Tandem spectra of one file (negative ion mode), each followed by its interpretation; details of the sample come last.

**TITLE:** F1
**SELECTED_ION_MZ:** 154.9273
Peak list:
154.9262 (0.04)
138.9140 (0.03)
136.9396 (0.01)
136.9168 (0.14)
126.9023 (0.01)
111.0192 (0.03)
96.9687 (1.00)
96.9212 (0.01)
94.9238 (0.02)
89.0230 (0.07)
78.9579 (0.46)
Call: Reads as inorganic or metal-containing ion. RT = 1.0 min Energy setting: 40.

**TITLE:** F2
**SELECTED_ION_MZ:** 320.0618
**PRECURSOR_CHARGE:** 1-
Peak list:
303.0948 (0.02)
302.0528 (0.11)
284.0418 (0.06)
241.0522 (0.03)
240.0514 (0.45)
216.0518 (0.03)
196.0600 (0.02)
195.0037 (0.03)
172.0989 (0.02)
172.0610 (0.05) "C7H10NO4-"
128.0341 (0.26) "C5H6NO3-"
111.0256 (0.04)
111.0077 (0.11) "C5H3O3-"
110.0236 (1.00) "C5H4NO2-"
86.0234 (0.05) "C3H4NO2-"
84.0440 (0.02)
78.9579 (0.10)
Call: Ion formula probably C11H14NO10-. This ion alone may not settle the call. RT = 1.0 min Energy setting: 40.

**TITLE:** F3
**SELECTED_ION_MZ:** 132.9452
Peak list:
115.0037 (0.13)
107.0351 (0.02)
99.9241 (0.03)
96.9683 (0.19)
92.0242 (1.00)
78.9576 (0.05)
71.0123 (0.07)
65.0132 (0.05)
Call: Neutral losses: HCl to 96.9683. No formula scored well. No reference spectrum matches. RT = 1.0 min Energy setting: 40.

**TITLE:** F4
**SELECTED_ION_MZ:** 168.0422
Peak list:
168.0409 (0.05) "C4H11NO4P- (precursor)"
100.0384 (0.02)
96.9663 (0.01)
92.9261 (0.01)
78.9579 (1.00) "O3P- (C4H11NO lost)"
65.9585 (0.01)
Call: Tentatively Demanyl phosphate, CN(C)CCOP(=O)(O)O (C4H12NO4P, [M-H]-). Class: Organic phosphoric acids and derivatives. RT = 1.0 min Energy setting: 40.
Ranked candidates for C4H12NO4P [M-H]-: Demanyl phosphate, CN(C)CCOP(=O)(O)O 0.67; something else 0.33

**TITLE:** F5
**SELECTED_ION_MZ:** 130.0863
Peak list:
130.0864 (1.00) "C6H12NO2- (precursor)"
115.0025 (0.11)
114.0184 (0.17)
113.0349 (0.12)
88.0393 (0.92) "C3H6NO2- (C3H6 lost)"
72.0079 (0.03)
71.0127 (0.05) "C3H3O2- (C3H9N lost)"
70.0289 (0.06) "C3H4NO- (C3H8O lost)"
Call: C6H12NO2-; most likely C6H13NO2 as [M-H]-. No structure assigned. RT = 1.0 min Energy setting: 40.

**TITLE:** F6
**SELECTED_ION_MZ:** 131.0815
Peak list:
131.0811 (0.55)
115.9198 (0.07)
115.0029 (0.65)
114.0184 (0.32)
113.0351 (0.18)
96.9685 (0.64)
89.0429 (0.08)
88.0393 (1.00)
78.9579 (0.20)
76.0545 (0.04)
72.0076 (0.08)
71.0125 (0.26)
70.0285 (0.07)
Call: C5H11N2O2-; most likely C5H12N2O2 as [M-H]-. No structure assigned. Much of the strong signal is not assigned to this ion. The spectrum may be mixed. RT = 1.0 min Energy setting: 40.

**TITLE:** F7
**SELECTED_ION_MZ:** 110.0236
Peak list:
110.0237 (1.00) "C5H4NO2- (precursor)"
82.0286 (0.41) "C4H4NO- (CO lost)"
78.9577 (0.12)
66.0339 (0.08) "C4H4N- (CO2 lost)"
Call: C5H4NO2-; most likely C5H5NO2 as [M-H]-. No structure assigned. RT = 1.0 min Energy setting: 40.
Ranked candidates for C5H5NO2 [M-H]-: 2,3-Dihydroxypyridine, Oc1cccnc1O 0.26; 2,5-Dihydroxypyridine, Oc1ccc(O)nc1 0.12; 3,4-dihydroxypyridine, Oc1ccncc1O 0.07; something else 0.55

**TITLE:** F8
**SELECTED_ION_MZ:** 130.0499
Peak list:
130.0505 (0.08) "C5H8NO3- (precursor)"
115.0022 (0.15)
114.0187 (0.19) "C4H4NO3- (CH4 lost)"
113.0344 (0.11)
95.0237 (0.03)
88.0393 (1.00) "C3H6NO2- (C2H2O lost)"
71.0127 (0.07) "C3H3O2- (C2H5NO lost)"
70.0291 (0.06) "C3H4NO- (C2H4O2 lost)"
Call: C5H8NO3-; most likely C5H9NO3 as [M-H]-. No structure assigned. The spectrum may be mixed. RT = 1.0 min Energy setting: 40.
Ranked candidates for C5H9NO3 [M-H]-: N-acetylalanine, CC(=O)NC(C)C(=O)O 0.45; 2-(1-hydroxyethenylamino)propanoic acid, C=C(O)NC(C)C(=O)O 0.04; something else 0.51

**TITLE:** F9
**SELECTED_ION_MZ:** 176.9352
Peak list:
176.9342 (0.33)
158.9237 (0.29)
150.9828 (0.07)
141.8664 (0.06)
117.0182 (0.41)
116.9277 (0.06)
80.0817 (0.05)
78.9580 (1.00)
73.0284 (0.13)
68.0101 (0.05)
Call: Neutral losses: H2O to 158.9237, H3PO4 to 78.9580. No formula scored well. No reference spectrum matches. RT = 1.0 min Energy setting: 40.

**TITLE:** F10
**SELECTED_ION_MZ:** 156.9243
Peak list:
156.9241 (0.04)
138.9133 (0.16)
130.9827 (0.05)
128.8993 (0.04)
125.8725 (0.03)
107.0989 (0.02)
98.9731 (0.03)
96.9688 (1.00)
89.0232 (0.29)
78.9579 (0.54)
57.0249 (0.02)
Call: Reads as inorganic or metal-containing ion. RT = 1.0 min Energy setting: 40.

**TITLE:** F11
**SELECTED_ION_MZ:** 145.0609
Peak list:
145.0621 (0.14) "C5H9N2O3- (precursor)"
128.0343 (0.58) "C5H6NO3- (NH3 lost)"
127.0496 (0.13) "C5H7N2O2- (H2O lost)"
113.0536 (0.06)
102.0549 (1.00) "C4H8NO2- (HNCO lost)"
89.0228 (0.47) "C3H5O3- (C2H4N2 lost)"
84.0442 (0.06) "C4H6NO- (CH3NO2 lost)"
Call: C5H9N2O3-; most likely C5H10N2O3 as [M-H]-. No structure assigned. RT = 1.0 min Energy setting: 40.

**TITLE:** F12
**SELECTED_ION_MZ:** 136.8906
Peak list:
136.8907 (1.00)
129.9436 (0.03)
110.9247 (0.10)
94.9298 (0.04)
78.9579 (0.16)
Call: Reads as inorganic or metal-containing ion. This scan alone may not settle the call. RT = 1.0 min Energy setting: 40.

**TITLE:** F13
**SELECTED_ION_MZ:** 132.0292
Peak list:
132.0292 (0.47) "C4H6NO4- (precursor)"
116.0051 (0.07)
115.0027 (1.00) "C4H3O4- (NH3 lost)"
96.9685 (0.94)
88.0392 (0.93) "C3H6NO2- (CO2 lost)"
78.9581 (0.19)
72.9920 (0.09) "C2HO3- (C2H5NO lost)"
71.0126 (0.44) "C3H3O2- (CH3NO2 lost)"
Call: Tentatively Aspartic acid, NC(CC(=O)O)C(=O)O or a related isomer (C4H7NO4, [M-H]-). RT = 1.0 min Energy setting: 40.
Ranked candidates for C4H7NO4 [M-H]-: Aspartic acid, NC(CC(=O)O)C(=O)O 0.47; 4-amino-2-hydroxy-4-oxobutanoic acid, NC(=O)CC(O)C(=O)O 0.09; something else 0.44

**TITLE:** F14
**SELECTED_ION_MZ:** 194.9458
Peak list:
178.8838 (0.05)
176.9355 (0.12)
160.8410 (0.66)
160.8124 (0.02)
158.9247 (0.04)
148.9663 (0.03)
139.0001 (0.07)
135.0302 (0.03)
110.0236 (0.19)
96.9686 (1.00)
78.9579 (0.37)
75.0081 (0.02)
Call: Reads as inorganic or metal-containing ion. RT = 1.0 min Energy setting: 40.

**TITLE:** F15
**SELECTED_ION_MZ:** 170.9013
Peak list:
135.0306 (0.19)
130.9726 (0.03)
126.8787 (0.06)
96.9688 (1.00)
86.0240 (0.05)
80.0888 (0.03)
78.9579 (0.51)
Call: Reads as inorganic or metal-containing ion. RT = 1.0 min Energy setting: 40.

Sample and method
Organism or sample type: Homo sapiens
MS platform: Thermo Q Exactive HF-X Orbitrap
Preparation in this study: Cells quenched in liquid nitrogen, ground and extracted with methanol:water 4:1 with internal standards, ultrasonicated, centrifuged; reversed-phase UPLC (HSS T3) with Q Exactive HF-X, positive and negative ion modes.
Sample metadata: strain: SNU-668 Erastin-resistant; method: negative ion mode; genotype: non-targeting control shRNA; material: gastric cancer cells; sample source: NC2
Title: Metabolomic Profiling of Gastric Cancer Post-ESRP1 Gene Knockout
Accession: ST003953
